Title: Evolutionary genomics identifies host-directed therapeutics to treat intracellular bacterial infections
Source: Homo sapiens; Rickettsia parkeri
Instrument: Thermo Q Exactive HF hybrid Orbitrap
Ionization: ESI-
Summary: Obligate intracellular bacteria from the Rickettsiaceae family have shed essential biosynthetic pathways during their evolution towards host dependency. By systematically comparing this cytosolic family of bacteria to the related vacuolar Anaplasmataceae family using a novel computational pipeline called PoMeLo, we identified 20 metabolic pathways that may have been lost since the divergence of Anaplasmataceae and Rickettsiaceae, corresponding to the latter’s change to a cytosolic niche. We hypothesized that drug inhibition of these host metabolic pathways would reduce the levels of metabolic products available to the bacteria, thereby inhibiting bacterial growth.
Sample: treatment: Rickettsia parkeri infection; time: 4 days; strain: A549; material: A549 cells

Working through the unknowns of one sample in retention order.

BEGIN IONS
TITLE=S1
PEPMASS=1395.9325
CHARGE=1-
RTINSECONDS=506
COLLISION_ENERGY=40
96.968 49 H2O4P-
119.836 39
152.995 629 C3H6O5P-
155.103 53
233.152 40
253.217 956 C16H29O2-
279.233 619 C18H31O2-
301.785 191
305.254 58
389.210 185 C19H34O6P-
389.265 46
407.221 48 C19H36O7P-
415.224 208 C21H36O6P-
643.439 125
669.451 385
695.467 185
992.642 46
1395.932 999 C77H137O17P2- (precursor)
END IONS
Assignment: Tentative composition C77H137O17P2-. Estimated probability 0.53.

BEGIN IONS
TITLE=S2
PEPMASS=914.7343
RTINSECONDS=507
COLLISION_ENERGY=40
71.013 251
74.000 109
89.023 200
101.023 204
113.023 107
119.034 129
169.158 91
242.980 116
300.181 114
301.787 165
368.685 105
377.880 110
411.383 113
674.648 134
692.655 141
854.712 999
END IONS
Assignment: Ion formula C52H100NO11-; adduct and structure open. This scan alone may not settle the call.

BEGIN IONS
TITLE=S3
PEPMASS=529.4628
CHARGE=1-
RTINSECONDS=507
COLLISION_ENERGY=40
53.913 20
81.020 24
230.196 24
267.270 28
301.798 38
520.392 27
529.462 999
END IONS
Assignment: Tentative composition C35H61O3-. This scan alone may not settle the call.

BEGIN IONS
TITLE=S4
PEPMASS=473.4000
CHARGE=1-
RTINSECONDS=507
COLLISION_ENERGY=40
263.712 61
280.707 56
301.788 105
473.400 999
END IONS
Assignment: Tentative composition C31H53O3-. This scan alone may not settle the call.

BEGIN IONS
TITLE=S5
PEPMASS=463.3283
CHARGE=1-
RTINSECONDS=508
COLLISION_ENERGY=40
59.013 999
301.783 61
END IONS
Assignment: Tentative composition C24H47O8-.

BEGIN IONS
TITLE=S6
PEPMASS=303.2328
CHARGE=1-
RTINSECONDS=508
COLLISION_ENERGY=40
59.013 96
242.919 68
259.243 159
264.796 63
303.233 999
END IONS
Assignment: Tentative composition C20H31O2-.

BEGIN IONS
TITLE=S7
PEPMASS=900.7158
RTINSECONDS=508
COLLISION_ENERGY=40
71.013 485 C3H3O2-
89.023 423 C3H5O3-
101.023 230
113.023 141
215.930 186
301.784 433
328.692 154
365.379 182 C25H49O-
638.720 160
674.642 211
854.710 999 C50H96NO9- (loss of CH2O2)
END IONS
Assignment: Tentative composition C51H98NO11-. Estimated probability 0.85.

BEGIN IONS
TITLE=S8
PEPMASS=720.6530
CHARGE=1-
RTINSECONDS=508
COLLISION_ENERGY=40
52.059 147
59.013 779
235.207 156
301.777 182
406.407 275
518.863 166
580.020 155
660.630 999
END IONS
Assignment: Ion formula C45H86NO5-; adduct and structure open.
